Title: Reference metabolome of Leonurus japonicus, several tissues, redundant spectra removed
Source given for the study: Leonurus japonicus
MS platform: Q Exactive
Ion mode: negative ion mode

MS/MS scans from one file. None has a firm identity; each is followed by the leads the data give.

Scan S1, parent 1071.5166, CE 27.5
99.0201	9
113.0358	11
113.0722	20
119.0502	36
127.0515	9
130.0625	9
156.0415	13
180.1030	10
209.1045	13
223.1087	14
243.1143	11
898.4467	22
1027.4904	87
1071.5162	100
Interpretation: Fragments with one fitting formula: 127.0515 C5H7N2O2-, 113.0722 C5H9N2O-, 113.0358 C4H5N2O2-, 99.0201 C3H3N2O2-.

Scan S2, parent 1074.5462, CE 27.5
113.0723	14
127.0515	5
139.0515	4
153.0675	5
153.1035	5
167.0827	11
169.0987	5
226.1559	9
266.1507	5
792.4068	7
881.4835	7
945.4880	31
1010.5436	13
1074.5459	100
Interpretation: Fragments with one fitting formula: 169.0987 C8H13N2O2-, 167.0827 C8H11N2O2-, 153.1035 C8H13N2O-, 153.0675 C7H9N2O2-, 139.0515 C6H7N2O2-, 127.0515 C5H7N2O2-, 113.0723 C5H9N2O-.

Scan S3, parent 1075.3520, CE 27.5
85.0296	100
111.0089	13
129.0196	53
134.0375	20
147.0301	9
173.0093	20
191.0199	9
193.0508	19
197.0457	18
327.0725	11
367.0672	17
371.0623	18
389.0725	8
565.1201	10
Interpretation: Fragments with one fitting formula: 173.0093 C6H5O6-, 147.0301 C5H7O5-, 129.0196 C5H5O4-, 111.0089 C5H3O3-, 85.0296 C4H5O2-.

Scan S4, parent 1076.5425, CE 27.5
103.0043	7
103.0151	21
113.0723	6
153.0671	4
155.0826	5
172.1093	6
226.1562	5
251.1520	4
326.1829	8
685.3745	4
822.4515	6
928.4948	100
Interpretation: Fragments with one fitting formula: 172.1093 C7H14N3O2-, 113.0723 C5H9N2O-, 103.0043 C3H3O4-.

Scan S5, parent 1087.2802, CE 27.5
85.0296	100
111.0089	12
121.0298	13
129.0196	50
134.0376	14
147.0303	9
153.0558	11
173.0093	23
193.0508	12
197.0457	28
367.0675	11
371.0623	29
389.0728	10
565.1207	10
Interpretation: Fragments with one fitting formula: 173.0093 C6H5O6-, 153.0558 C8H9O3-, 147.0303 C5H7O5-, 129.0196 C5H5O4-, 111.0089 C5H3O3-, 85.0296 C4H5O2-.

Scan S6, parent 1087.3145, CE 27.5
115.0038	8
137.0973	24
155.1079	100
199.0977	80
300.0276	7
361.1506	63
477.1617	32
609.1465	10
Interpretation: Fragments with one fitting formula: 155.1079 C9H15O2-, 137.0973 C9H13O-, 115.0038 C4H3O4-.

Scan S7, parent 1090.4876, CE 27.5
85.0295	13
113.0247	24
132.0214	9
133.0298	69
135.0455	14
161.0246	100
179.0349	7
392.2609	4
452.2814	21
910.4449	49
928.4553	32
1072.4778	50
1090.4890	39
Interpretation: Mass differences fit H2O to 1072.4778. Fragments with one fitting formula: 113.0247 C5H5O3-, 85.0295 C4H5O2-. Commonly read as 113.0247 (hexuronic acid or hexose fragment), though other structures fit.

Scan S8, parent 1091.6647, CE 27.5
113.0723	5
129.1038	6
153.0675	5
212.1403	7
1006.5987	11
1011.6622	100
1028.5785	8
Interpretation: Fragments with one fitting formula: 153.0675 C7H9N2O2-, 129.1038 C6H13N2O-.

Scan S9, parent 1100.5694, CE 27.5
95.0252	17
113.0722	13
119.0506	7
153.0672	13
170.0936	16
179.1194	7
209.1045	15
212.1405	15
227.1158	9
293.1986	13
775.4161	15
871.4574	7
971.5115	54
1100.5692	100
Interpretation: Fragments with one fitting formula: 170.0936 C7H12N3O2-, 153.0672 C7H9N2O2-, 113.0722 C5H9N2O-, 95.0252 C4H3N2O-.

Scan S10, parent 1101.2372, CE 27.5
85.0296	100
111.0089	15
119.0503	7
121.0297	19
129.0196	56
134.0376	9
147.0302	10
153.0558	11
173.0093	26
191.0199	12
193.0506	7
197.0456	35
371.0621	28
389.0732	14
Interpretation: Fragments with one fitting formula: 173.0093 C6H5O6-, 153.0558 C8H9O3-, 147.0302 C5H7O5-, 129.0196 C5H5O4-, 111.0089 C5H3O3-, 85.0296 C4H5O2-.

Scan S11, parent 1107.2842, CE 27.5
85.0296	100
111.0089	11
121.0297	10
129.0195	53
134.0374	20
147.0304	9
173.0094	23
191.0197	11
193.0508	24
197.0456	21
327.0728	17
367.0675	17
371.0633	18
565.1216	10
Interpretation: Ion formula probably C49H55O29-.
Assigned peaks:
  371.0633 = C15H15O11-
  367.0675 = C16H15O10-
  327.0728 = C14H15O9-
  197.0456 = C9H9O5-
  193.0508 = C10H9O4-
  191.0197 = C6H7O7-
  173.0094 = C6H5O6-
  147.0304 = C5H7O5-
  134.0374 = C8H6O2-•
  129.0195 = C5H5O4-
  121.0297 = C7H5O2-
  111.0089 = C5H3O3-
  85.0296 = C4H5O2-

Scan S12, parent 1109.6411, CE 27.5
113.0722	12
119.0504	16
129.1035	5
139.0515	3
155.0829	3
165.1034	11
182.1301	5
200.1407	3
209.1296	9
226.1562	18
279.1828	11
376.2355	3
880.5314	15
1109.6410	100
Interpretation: Fragments with one fitting formula: 165.1034 C9H13N2O-, 155.0829 C7H11N2O2-, 139.0515 C6H7N2O2-, 129.1035 C6H13N2O-, 113.0722 C5H9N2O-.

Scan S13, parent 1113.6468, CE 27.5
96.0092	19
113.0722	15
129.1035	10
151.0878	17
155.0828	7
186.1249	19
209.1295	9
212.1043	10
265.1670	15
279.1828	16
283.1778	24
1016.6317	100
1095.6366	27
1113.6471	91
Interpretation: Mass differences fit H2O to 1095.6366. Fragments with one fitting formula: 155.0828 C7H11N2O2-, 151.0878 C8H11N2O-, 129.1035 C6H13N2O-, 113.0722 C5H9N2O-, 96.0092 C4H2NO2-.

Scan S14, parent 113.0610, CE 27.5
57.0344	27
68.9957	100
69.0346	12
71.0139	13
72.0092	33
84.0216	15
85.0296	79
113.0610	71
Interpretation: Ion C6H9O2-, likely [M-H]- of C6H10O2; structure open.
Candidates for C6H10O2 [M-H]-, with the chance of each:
  Ethyl methacrylate, C=C(C)C(=O)OCC, p=0.44
  Ethyl crotonate, CC=CC(=O)OCC, p=0.10
  2-Hexenoic acid, CCCC=CC(=O)O, p=0.09
  3-ethoxy-2-methylprop-2-enal, CCOC=C(C)C=O, p=0.07
  none of these, p=0.30
Assigned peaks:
  113.0610 = C6H9O2- precursor
  85.0296 = C4H5O2- loss of C2H4
  71.0139 = C3H3O2- loss of C3H6
  69.0346 = C4H5O- loss of C2H4O
  57.0344 = C3H5O- loss of C3H4O

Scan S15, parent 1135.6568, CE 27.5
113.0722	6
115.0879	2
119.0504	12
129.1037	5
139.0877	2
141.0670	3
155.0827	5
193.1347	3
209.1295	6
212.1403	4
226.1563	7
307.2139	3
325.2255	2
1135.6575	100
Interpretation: Fragments with one fitting formula: 155.0827 C7H11N2O2-, 141.0670 C6H9N2O2-, 139.0877 C7H11N2O-, 129.1037 C6H13N2O-, 115.0879 C5H11N2O-, 113.0722 C5H9N2O-.

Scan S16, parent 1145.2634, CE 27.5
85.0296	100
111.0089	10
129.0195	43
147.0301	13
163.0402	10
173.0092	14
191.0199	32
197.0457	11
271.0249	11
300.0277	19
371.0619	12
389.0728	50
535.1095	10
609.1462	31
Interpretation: Fragments with one fitting formula: 147.0301 C5H7O5-, 129.0195 C5H5O4-, 111.0089 C5H3O3-, 85.0296 C4H5O2-.

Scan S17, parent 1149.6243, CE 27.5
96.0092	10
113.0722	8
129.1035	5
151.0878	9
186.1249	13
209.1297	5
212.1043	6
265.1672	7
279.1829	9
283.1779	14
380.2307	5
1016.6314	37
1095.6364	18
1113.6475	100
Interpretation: Mass differences fit HCl to 1113.6475. Fragments with one fitting formula: 151.0878 C8H11N2O-, 129.1035 C6H13N2O-, 113.0722 C5H9N2O-, 96.0092 C4H2NO2-.

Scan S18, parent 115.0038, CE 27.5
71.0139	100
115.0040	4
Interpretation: Likely Fumaric acid, O=C(O)C=CC(=O)O (C4H4O4, [M-H]-).
Candidates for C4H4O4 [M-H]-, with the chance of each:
  Fumaric acid, O=C(O)C=CC(=O)O, p=0.81
  none of these, p=0.19
Assigned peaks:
  115.0040 = C4H3O4- precursor
  71.0139 = C3H3O2- loss of CO2

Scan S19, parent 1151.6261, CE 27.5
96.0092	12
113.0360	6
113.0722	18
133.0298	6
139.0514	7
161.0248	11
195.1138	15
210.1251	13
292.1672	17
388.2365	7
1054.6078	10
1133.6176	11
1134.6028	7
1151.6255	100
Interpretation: Ion formula probably C59H83N12O12-.
Assigned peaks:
  1151.6255 = C59H83N12O12- precursor
  1134.6028 = C59H80N11O12- loss of NH3
  1133.6176 = C59H81N12O11- loss of H2O
  1054.6078 = C55H80N11O10- loss of C4H3NO2
  388.2365 = C20H30N5O3-
  292.1672 = C15H22N3O3-
  210.1251 = C10H16N3O2-
  195.1138 = C10H15N2O2-
  161.0248 = C9H5O3-
  139.0514 = C6H7N2O2-
  133.0298 = C8H5O2-
  113.0722 = C5H9N2O-
  113.0360 = C4H5N2O2-
  96.0092 = C4H2NO2-

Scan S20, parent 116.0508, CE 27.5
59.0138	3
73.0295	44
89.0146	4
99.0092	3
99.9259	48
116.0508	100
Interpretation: Unknown.

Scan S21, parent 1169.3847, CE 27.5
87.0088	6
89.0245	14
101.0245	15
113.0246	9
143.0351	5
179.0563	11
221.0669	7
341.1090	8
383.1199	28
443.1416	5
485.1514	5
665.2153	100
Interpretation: Fragments with one fitting formula: 113.0246 C5H5O3-, 101.0245 C4H5O3-, 89.0245 C3H5O3-, 87.0088 C3H3O3-.

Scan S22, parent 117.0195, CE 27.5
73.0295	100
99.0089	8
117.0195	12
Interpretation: Likely Succinic acid, O=C(O)CCC(=O)O (C4H6O4, [M-H]-).
Candidates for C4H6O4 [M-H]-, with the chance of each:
  Succinic acid, O=C(O)CCC(=O)O, p=0.77
  none of these, p=0.23
Assigned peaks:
  117.0195 = C4H5O4- precursor
  99.0089 = C4H3O3- loss of H2O
  73.0295 = C3H5O2- loss of CO2

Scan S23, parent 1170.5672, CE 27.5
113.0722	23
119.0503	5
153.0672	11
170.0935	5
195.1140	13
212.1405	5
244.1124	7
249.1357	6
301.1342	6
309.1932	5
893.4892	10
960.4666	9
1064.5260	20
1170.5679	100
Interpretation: Fragments with one fitting formula: 170.0935 C7H12N3O2-, 153.0672 C7H9N2O2-, 113.0722 C5H9N2O-.

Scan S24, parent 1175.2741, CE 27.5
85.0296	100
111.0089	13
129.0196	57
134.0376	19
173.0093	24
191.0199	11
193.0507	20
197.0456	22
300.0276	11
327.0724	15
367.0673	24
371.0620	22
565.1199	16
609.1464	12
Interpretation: Fragments with one fitting formula: 173.0093 C6H5O6-, 129.0196 C5H5O4-, 111.0089 C5H3O3-, 85.0296 C4H5O2-.

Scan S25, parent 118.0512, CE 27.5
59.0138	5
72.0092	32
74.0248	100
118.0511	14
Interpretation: Likely threonine, CC(O)C(N)C(=O)O (C4H9NO3, [M-H]-).
Candidates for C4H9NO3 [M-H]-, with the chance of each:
  threonine, CC(O)C(N)C(=O)O, p=0.72
  2,3-dihydroxybutanamide, CC(O)C(O)C(N)=O, p=0.16
  none of these, p=0.12
Assigned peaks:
  118.0511 = C4H8NO3- precursor
  74.0248 = C2H4NO2- glycinate
  72.0092 = C2H2NO2- loss of C2H6O
  59.0138 = C2H3O2- acetate or sugar cross-ring ion

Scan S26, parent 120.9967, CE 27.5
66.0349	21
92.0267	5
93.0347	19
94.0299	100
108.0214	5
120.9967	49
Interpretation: Unassigned.

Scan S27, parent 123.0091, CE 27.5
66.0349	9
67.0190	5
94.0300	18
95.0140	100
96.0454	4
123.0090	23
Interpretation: Ion C6H3O3-, likely [M-H]- of C6H4O3; structure open.
Candidates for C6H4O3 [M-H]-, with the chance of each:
  O=C1C=CC(O)=CC1=O (in silico), p=0.13
  3-Hydroxy-o-benzochinon, O=C1C=CC=C(O)C1=O, p=0.03
  none of these, p=0.84
Assigned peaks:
  123.0090 = C6H3O3- precursor
  95.0140 = C5H3O2- loss of CO
  67.0190 = C4H3O- loss of C2O2

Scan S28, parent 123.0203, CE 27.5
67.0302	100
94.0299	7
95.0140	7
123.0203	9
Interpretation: Ion formula probably C5H3N2O2-.
Candidates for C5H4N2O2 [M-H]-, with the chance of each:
  2-imidazol-1-yl-2-oxoacetaldehyde, O=CC(=O)n1ccnc1, p=0.10
  none of these, p=0.90
Assigned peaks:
  123.0203 = C5H3N2O2- precursor
  67.0302 = C3H3N2- loss of C2O2

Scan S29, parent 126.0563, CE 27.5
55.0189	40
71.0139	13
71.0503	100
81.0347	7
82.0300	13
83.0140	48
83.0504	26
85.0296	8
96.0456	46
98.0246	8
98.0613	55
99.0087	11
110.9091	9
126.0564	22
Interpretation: Ion C6H8NO2-, likely [M-H]- of C6H9NO2; structure open.
Assigned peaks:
  126.0564 = C6H8NO2- precursor
  98.0613 = C5H8NO- loss of CO
  98.0246 = C4H4NO2- loss of C2H4
  96.0456 = C5H6NO- loss of CH2O
  85.0296 = C4H5O2- loss of C2H3N
  83.0504 = C5H7O- loss of HNCO
  83.0140 = C4H3O2- loss of C2H5N
  82.0300 = C4H4NO- loss of C2H4O
  81.0347 = C5H5O- loss of CH3NO
  71.0503 = C4H7O- loss of C2HNO
  71.0139 = C3H3O2- loss of C3H5N
  55.0189 = C3H3O- loss of C3H5NO
